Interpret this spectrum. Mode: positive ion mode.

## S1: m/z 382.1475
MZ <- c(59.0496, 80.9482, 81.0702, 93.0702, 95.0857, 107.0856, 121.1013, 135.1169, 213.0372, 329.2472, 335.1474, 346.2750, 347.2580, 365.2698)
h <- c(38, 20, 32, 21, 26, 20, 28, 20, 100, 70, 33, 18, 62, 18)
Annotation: Fragments with one fitting formula: 135.1169 C10H15+, 121.1013 C9H13+, 107.0856 C8H11+, 95.0857 C7H11+, 93.0702 C7H9+, 81.0702 C6H9+, 59.0496 C3H7O+. No confident formula. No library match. Eluted at 4.0 min.

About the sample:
Source given for the study: environmental samples
Acquired on: Q Exactive
Preparation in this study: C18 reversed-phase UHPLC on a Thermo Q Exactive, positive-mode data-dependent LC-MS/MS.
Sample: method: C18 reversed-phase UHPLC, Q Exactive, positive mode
Project: EMP 500 Metabolomics
Tags: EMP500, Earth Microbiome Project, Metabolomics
